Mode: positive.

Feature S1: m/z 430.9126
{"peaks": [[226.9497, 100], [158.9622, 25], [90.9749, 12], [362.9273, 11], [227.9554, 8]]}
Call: Reads as inorganic or metal-containing ion. Retention 874 s.

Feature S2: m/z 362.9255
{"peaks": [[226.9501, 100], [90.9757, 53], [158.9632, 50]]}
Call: Reads as inorganic or metal-containing ion. Retention 875 s.

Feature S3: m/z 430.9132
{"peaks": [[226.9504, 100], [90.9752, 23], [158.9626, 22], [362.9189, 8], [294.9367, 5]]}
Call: Reads as inorganic or metal-containing ion. Retention 875 s.

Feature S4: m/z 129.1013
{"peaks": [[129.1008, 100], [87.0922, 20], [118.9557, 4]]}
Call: Likely formula C6H12N2O ([M+H]+, ion C6H13N2O+). This scan alone may not settle the call. Retention 876 s.
Ranked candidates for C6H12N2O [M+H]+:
- 1-Acetylpiperazine, CC(=O)N1CCNCC1 (0.15)
- other (0.85)
Peak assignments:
- 87.0922 C4H11N2+ (loss of C2H2O)
- 129.1008 C6H13N2O+ (precursor)

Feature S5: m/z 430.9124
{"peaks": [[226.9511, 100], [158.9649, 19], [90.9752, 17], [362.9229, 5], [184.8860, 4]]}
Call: Reads as inorganic or metal-containing ion. Retention 876 s.

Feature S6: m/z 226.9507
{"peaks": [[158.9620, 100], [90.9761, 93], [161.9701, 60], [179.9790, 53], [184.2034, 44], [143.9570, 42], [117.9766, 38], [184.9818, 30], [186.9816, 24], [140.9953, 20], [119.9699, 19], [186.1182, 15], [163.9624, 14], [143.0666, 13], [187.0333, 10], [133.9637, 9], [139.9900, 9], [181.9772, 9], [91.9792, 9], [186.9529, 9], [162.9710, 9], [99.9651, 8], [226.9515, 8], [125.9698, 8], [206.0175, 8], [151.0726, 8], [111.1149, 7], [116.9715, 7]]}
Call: Reads as inorganic or metal-containing ion. This scan alone may not settle the call. Retention 877 s.

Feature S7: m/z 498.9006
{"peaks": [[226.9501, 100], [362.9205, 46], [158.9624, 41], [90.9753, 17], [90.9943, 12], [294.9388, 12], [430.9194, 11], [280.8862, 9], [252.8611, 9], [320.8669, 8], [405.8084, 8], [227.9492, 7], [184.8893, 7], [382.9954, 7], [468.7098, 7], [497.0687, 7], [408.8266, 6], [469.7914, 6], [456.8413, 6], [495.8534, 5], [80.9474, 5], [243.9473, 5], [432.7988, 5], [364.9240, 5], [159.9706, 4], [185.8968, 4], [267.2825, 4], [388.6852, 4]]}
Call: Reads as inorganic or metal-containing ion. Retention 877 s.

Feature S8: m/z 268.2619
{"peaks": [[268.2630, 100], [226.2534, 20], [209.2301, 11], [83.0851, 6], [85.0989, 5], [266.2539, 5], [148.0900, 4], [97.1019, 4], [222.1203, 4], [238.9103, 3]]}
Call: Tentative composition C17H34NO+. Retention 877 s.

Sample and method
Source: Citrus sinensis
Instrument: maXis 4G
Study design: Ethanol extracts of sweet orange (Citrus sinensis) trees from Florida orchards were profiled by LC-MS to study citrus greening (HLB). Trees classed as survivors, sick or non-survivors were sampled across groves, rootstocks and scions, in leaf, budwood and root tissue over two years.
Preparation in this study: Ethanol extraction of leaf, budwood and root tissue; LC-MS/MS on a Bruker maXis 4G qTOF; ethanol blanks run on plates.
This injection: setting: orchard grove; extract: ethanol; strain: Ruby Red scion; material: Leaf; genotype: rootstock 897 (Cleo x Flying Dragon Trifoliate); health: Sick; disease rating: 4.5
Title: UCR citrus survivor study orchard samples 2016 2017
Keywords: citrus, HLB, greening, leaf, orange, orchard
